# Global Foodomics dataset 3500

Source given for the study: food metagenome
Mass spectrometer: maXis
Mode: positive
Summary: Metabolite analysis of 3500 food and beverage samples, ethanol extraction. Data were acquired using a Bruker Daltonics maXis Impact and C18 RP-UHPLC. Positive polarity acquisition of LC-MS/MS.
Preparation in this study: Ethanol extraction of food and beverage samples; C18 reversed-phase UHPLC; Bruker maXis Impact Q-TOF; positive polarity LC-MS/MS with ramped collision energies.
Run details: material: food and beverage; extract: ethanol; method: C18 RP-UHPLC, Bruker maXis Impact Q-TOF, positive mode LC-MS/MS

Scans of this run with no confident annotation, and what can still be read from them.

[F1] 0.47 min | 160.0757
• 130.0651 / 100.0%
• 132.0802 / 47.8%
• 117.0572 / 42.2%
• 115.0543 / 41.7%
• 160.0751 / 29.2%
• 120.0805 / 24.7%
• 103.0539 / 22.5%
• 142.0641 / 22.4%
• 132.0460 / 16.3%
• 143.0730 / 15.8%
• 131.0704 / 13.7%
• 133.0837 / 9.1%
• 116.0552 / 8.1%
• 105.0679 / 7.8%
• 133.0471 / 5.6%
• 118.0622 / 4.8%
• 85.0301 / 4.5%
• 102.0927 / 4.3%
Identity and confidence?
[M+H]+ of C10H9NO; a weak lead is quinolin-4-ylmethanol, OCc1ccnc2ccccc12 or something close to it. Confidence 0.52.
Fragment ions: 103.0539 C8H7+ (loss of C2H3NO); 115.0543 C9H7+ (loss of CH3NO); 117.0572 C8H7N+•; 130.0651 C9H8N+ (loss of CH2O); 132.0802 C9H10N+ (loss of CO); 143.0730 C10H9N+•; 160.0751 C10H10NO+ (precursor)
Candidates for C10H9NO [M+H]+, with the chance of each: quinolin-4-ylmethanol, OCc1ccnc2ccccc12 (35%); none of these (65%)

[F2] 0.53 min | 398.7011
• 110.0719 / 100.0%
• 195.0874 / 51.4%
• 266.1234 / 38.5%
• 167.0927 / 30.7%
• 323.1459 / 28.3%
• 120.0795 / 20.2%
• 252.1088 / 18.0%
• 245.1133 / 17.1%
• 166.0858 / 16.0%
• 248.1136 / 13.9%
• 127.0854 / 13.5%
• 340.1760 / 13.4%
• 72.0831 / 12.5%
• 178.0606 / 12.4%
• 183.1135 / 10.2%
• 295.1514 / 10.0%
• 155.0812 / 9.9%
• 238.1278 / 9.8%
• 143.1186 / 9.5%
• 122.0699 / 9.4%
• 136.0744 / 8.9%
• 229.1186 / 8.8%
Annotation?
By mass alone: 143.1186 C7H15N2O+. Formula: undetermined. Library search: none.

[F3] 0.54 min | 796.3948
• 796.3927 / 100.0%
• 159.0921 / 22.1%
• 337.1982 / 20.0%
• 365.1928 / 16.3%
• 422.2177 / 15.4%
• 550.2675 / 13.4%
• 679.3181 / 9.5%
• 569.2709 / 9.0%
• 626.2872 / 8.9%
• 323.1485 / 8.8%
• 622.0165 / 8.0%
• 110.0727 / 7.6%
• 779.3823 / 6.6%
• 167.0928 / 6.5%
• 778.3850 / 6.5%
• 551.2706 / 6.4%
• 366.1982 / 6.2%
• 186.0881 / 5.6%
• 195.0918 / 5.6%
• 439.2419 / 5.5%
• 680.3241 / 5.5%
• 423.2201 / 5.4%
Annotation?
Neutral losses: H2O to 778.3850. By mass alone: 159.0921 C10H11N2+. Formula: undetermined. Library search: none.
